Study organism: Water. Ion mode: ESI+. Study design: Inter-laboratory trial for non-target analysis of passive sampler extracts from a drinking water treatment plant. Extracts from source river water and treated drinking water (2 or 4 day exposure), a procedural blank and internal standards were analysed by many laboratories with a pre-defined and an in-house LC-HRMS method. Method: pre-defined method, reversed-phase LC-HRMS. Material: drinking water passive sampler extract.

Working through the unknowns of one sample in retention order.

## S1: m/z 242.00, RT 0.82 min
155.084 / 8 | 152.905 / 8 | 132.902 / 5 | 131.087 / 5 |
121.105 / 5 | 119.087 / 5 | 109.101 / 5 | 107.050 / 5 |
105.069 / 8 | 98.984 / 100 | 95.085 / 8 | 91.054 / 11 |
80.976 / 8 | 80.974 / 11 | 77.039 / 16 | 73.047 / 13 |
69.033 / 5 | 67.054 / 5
Formula: undetermined. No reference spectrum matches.

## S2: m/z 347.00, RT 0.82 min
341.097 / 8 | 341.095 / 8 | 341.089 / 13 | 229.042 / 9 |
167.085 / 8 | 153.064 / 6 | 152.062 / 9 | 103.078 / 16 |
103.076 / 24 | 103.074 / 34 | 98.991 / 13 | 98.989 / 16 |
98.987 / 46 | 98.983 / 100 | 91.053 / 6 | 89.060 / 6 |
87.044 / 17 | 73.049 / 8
By mass alone: 103.076 C5H11O2+, 89.060 C4H9O2+, 87.044 C4H7O2+. Formula: undetermined. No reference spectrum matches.

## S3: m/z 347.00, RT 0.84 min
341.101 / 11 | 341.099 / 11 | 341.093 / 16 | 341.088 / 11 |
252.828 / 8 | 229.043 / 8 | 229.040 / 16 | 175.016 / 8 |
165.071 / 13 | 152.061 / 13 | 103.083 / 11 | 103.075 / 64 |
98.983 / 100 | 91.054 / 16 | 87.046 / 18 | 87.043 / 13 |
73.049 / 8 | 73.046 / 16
By mass alone: 103.075 C5H11O2+, 91.054 C7H7+. Possible markers: 91.054 (benzyl or tropylium). Formula: undetermined. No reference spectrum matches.

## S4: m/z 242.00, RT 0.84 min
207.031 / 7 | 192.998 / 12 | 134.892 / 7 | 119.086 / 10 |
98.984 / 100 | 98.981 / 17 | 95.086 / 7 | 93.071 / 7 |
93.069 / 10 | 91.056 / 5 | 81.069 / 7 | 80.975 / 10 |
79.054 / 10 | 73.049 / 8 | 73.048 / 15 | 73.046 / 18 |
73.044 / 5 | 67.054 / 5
Formula: undetermined. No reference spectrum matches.

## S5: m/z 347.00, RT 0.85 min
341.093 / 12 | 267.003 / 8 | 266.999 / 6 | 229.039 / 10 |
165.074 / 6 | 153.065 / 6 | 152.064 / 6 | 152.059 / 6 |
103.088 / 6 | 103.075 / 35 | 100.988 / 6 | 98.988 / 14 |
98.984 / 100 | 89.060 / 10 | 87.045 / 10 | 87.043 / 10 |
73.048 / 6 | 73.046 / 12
By mass alone: 103.075 C5H11O2+, 89.060 C4H9O2+, 87.045 C4H7O2+. Formula: undetermined. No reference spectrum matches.

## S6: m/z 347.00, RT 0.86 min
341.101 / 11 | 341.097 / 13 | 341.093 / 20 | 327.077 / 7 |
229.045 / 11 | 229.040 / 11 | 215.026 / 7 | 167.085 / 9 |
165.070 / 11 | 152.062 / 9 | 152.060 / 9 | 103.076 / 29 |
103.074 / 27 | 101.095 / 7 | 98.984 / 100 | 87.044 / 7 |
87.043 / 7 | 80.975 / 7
By mass alone: 103.076 C5H11O2+, 87.044 C4H7O2+. Formula: undetermined. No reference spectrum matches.

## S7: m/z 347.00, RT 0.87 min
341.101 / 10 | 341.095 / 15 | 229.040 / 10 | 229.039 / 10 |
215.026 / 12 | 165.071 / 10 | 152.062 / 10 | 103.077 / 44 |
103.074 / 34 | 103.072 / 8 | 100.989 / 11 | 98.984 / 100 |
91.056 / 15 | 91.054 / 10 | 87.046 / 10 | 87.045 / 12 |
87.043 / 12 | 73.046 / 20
By mass alone: 91.054 C7H7+, 87.045 C4H7O2+. Formula: undetermined. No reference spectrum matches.

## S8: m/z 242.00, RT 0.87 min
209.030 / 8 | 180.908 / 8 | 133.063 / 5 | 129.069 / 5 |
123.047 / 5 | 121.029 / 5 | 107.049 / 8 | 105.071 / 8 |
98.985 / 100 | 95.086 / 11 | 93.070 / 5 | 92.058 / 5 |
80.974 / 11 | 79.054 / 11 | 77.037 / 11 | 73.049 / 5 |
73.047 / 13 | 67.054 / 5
Formula: undetermined. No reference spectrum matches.
